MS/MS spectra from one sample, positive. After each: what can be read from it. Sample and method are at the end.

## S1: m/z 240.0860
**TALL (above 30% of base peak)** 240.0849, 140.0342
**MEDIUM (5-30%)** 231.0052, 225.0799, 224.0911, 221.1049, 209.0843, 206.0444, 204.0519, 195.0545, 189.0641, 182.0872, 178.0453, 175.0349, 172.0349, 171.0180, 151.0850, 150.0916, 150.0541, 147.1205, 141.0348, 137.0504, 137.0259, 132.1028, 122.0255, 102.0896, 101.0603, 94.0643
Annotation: Ion C11H14NO5+, likely [M+H]+ of C11H13NO5; structure open. (p = 0.74). It comes off at 0.5 min.
Peaks:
94.0643 C6H8N+ loss of C5H6O5
101.0603 C5H9O2+ loss of C6H5NO3
140.0342 C6H6NO3+ loss of C5H8O2
150.0541 C8H8NO2+ loss of C3H6O3
150.0916 C9H12NO+ loss of C2H2O4
206.0444 C10H8NO4+ loss of CH6O
240.0849 precursor

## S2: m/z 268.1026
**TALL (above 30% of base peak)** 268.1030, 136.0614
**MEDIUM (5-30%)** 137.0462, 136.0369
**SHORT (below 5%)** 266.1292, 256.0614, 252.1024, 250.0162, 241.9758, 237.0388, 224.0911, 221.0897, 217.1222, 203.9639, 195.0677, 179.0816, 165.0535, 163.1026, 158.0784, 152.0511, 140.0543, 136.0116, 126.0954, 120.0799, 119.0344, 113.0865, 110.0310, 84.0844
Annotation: Ion C10H14N5O4+, likely [M+H]+ of C10H13N5O4; structure open. (p = 0.89). It comes off at 0.6 min.
Peaks:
136.0614 C5H6N5+ loss of C5H8O4
268.1030 precursor
Ranked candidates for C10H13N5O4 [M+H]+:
Adenosine, Nc1ncnc2c1ncn2C1OC(CO)C(O)C1O: 25%
2-(6-aminopurin-9-yl)-5-methoxyoxolane-3,4-diol, COC1OC(n2cnc3c(N)ncnc32)C(O)C1O: 9%
2-(hydroxymethyl)-5-(2-imino-1H-purin-9-yl)oxolane-3,4-diol, N=c1nc2c(c[nH]1)ncn2C1OC(CO)C(O)C1O: 4%
not listed: 62%

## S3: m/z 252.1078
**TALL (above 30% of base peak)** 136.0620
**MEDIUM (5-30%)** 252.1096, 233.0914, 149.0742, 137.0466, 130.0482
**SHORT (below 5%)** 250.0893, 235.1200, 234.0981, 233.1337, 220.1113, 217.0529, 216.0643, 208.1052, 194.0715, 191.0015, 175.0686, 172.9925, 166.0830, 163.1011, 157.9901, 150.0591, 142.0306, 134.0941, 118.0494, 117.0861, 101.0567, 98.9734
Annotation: Ion C10H14N5O3+, likely [M+H]+ of C10H13N5O3; structure open. This scan alone may not settle the call. (p = 0.71). It comes off at 0.6 min.
Peaks:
136.0620 C5H6N5+ loss of C5H8O3
137.0466 C7H7NO2+•
234.0981 C10H12N5O2+ loss of H2O
252.1096 precursor
Ranked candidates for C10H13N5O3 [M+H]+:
cordycepin, Nc1ncnc2c1ncn2C1OC(CO)CC1O: 19%
5'-deoxyadenosine, CC1OC(n2cnc3c(N)ncnc32)C(O)C1O: 6%
Oxetanocin A, Nc1ncnc2c1ncn2C1OC(CO)C1CO: 4%
not listed: 71%

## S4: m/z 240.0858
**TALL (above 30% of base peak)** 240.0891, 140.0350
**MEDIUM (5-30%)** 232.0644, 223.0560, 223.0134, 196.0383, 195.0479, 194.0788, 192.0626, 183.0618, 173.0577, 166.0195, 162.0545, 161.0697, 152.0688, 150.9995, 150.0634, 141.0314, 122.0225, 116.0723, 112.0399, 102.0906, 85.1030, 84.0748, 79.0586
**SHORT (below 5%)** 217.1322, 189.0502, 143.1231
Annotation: Mass differences fit CH2O2 to 194.0788. By mass alone: 112.0399 C5H6NO2+. No formula scored well. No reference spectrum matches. It comes off at 0.6 min.

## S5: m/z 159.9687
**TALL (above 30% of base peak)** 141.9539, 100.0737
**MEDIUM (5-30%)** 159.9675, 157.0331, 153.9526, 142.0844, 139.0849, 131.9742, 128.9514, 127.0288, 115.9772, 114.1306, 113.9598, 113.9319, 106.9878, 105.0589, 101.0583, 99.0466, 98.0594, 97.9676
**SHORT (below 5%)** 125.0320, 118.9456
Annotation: Ion formula probably C4H2NO4S+. This scan alone may not settle the call. Some main peaks are unassigned, so the spectrum may be mixed. It comes off at 0.6 min.

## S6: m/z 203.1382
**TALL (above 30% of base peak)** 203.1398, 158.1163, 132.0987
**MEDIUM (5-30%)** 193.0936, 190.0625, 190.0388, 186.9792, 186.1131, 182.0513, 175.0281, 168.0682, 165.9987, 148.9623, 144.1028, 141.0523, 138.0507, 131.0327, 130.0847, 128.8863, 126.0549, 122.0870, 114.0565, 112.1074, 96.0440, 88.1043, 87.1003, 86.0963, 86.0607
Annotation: Mass differences fit CH3NO to 158.1163. By mass alone: 86.0963 C5H12N+, 86.0607 C4H8NO+. Commonly read as 86.0963 (leucine or isoleucine immonium), though other structures fit. No formula scored well. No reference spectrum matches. It comes off at 0.6 min.

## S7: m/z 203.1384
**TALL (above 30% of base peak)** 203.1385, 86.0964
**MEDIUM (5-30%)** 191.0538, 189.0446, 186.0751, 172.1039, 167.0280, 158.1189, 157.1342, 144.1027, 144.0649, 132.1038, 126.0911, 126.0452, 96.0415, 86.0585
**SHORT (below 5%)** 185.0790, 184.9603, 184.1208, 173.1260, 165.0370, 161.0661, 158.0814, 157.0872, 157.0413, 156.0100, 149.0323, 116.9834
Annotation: Ion C9H19N2O3+, likely [M+H]+ of C9H18N2O3; structure open. It comes off at 0.6 min.

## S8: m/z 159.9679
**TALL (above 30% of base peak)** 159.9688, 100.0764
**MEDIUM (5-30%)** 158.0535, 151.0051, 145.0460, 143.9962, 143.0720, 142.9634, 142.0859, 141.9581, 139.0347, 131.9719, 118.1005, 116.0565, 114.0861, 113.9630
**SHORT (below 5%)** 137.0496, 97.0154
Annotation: Mass differences fit CO to 131.9719, CH2O2 to 113.9630. No formula scored well. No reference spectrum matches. It comes off at 0.6 min.

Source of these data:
Species: Mus musculus
Mass spectrometer: Bruker impact HD (Q-TOF)
Preparation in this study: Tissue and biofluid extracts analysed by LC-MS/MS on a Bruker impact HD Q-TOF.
Material: feces
Treatment: saline (vehicle control)
Time: embryonic day 17.5
Data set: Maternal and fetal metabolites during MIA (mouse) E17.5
Tags: Microbiome, pregnancy, fetomaternal
MassIVE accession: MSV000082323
